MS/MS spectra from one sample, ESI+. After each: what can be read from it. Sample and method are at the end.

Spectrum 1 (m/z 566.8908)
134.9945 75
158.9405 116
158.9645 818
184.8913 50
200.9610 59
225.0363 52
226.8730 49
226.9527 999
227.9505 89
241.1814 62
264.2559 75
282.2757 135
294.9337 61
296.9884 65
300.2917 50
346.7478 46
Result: Probably not a sample metabolite as such: salt cluster ion, C8O8F12Na5+. Confidence 0.86. It comes off at 545 s.

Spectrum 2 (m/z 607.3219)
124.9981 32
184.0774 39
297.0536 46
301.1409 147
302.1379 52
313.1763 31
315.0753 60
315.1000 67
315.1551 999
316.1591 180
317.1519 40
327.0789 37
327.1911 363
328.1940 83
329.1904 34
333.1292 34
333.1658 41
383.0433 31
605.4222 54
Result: Best ion formula, uncertain: C34H48NaO8+. Confidence 0.75. It comes off at 400 s.
Peak assignments: 333.1658 C17H26NaO5+; 327.1911 C19H28NaO3+; 315.1551 C17H24NaO4+

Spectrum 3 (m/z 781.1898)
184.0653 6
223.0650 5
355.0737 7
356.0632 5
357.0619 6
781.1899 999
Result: Likely siloxane background ion. This scan alone may not settle the call. Confidence 0.92. It comes off at 538 s.

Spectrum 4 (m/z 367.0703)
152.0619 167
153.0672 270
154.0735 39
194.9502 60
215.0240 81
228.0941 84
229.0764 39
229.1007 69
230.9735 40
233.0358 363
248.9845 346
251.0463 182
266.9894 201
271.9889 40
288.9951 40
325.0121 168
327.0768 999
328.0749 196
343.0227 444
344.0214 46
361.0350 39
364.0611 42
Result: Likely metal adduct ion. Confidence 0.56. It comes off at 364 s.

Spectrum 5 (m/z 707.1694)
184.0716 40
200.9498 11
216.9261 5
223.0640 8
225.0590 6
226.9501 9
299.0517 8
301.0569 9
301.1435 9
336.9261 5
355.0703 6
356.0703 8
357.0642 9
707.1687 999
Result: Likely siloxane background ion. This scan alone may not settle the call. Confidence 0.93. It comes off at 517 s.

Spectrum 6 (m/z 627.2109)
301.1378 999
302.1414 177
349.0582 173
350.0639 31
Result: Ranked ion formulas (unconfirmed): C38H31N2O7+ 0.08. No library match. It comes off at 448 s.

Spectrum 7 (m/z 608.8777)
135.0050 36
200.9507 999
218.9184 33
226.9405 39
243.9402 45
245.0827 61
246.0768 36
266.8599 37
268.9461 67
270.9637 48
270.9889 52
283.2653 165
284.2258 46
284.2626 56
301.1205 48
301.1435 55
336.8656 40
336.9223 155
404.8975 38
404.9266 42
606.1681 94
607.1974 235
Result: Likely inorganic or metal-containing ion. This scan alone may not settle the call. Confidence 0.78. It comes off at 522 s.

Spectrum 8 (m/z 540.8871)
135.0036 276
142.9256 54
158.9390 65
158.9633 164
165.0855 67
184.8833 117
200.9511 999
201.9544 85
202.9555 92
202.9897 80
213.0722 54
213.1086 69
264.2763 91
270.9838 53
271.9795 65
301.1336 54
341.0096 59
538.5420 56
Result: Likely inorganic or metal-containing ion. Confidence 0.65. It comes off at 546 s.

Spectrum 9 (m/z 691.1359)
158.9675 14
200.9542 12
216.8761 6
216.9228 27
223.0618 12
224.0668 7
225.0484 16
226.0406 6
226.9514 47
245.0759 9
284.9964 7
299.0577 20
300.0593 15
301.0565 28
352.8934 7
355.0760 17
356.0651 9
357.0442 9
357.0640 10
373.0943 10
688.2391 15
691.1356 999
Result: Likely inorganic or metal-containing ion. This scan alone may not settle the call. Confidence 0.78. It comes off at 550 s.

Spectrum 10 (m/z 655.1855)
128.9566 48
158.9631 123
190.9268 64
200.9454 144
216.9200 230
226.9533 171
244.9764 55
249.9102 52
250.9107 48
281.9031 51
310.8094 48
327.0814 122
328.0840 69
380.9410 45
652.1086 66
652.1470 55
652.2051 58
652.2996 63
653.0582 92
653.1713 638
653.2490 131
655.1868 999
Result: Best ion formula, uncertain: C29H35O17+. This scan alone may not settle the call. It comes off at 534 s.

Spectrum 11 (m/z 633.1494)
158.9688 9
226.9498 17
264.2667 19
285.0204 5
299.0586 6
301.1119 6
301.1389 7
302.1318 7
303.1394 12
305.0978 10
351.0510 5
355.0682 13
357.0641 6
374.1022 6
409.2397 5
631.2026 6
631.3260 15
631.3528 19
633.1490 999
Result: Likely siloxane background ion. This scan alone may not settle the call. Confidence 0.93. It comes off at 491 s.

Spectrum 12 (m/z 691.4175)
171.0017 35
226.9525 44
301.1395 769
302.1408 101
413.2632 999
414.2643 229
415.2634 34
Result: Ion C40H60NaO8+, likely [M+Na]+ of C40H60O8; structure open. Confidence 0.81. It comes off at 494 s.
Peak assignments: 413.2632 C24H38NaO4+; 301.1395 C16H22NaO4+

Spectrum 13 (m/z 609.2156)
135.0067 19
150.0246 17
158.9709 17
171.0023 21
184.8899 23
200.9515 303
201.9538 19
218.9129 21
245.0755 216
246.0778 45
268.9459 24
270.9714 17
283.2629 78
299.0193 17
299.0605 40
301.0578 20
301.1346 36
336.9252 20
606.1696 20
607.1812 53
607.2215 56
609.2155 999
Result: Likely siloxane background ion. This scan alone may not settle the call. Confidence 0.93. It comes off at 525 s.

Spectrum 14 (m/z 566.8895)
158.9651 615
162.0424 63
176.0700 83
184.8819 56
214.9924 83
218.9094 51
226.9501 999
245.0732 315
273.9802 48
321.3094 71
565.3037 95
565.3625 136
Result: Likely inorganic or metal-containing ion. Confidence 0.80. It comes off at 562 s.

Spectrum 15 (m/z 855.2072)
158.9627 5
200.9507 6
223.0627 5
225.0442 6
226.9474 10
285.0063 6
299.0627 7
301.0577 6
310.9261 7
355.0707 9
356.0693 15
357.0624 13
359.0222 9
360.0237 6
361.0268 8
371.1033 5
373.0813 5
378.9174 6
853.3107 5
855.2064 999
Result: Best ion formula, uncertain: C42H40NaO18+. This scan alone may not settle the call. Confidence 0.74. It comes off at 561 s.
Peak assignments: 855.2064 precursor; 373.0813 C24H14NaO3+; 357.0624 C9H18NaO13+; 356.0693 C13H17NaO10+•; 200.9507 C2HO11+

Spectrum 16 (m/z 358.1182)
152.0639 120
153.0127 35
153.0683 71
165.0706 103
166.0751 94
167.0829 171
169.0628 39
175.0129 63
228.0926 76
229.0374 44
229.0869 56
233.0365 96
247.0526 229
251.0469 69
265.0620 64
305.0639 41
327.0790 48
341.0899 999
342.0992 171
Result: Ranked ion formulas (unconfirmed): C16H21N3NaO3S+ 0.22. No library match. It comes off at 376 s.

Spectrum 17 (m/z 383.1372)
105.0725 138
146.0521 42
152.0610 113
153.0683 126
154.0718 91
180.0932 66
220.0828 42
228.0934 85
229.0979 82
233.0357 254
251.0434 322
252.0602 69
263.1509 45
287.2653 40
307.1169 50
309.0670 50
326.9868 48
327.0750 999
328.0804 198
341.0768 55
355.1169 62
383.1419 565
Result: Best ion formula, uncertain: C22H24O4P+. This scan alone may not settle the call. It comes off at 420 s.

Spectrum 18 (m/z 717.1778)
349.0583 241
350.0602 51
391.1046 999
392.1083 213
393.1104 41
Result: Ranked ion formulas (unconfirmed): C29H37N2O17S+ 0.52. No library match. It comes off at 405 s.

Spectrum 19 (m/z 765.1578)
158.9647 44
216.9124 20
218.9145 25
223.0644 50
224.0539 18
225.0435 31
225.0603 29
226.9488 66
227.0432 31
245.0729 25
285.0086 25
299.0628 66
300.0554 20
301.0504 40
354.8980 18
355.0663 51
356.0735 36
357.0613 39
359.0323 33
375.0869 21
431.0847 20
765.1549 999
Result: Best ion formula, uncertain: C37H37N2O10S3+. Confidence 0.52. It comes off at 572 s.
Peak assignments: 765.1549 precursor; 300.0554 C9H18NO6S2+; 299.0628 C19H11N2S+; 285.0086 C8H13O7S2+; 245.0729 C13H13N2OS+; 227.0432 C12H7N2O3+; 226.9488 C4H3O9S+; 224.0539 C10H10NO5+; 223.0644 C11H13NO2S+•

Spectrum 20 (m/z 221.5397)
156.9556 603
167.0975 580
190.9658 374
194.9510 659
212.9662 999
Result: Likely inorganic or metal-containing ion. Confidence 0.65. It comes off at 365 s.

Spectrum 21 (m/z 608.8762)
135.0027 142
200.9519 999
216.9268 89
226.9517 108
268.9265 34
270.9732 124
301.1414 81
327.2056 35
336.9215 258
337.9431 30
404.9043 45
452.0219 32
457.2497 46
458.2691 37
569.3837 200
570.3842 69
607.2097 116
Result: Likely inorganic or metal-containing ion. Confidence 0.80. It comes off at 565 s.

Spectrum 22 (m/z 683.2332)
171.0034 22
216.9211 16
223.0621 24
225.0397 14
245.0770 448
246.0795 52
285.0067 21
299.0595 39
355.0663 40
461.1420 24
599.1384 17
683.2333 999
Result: Likely siloxane background ion. This scan alone may not settle the call. Confidence 0.93. It comes off at 550 s.

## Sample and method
Source given for the study: animalia
MS platform: maXis
Preparation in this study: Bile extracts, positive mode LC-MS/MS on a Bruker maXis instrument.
Method: positive mode LC-MS/MS, maXis
Material: bile
Dataset: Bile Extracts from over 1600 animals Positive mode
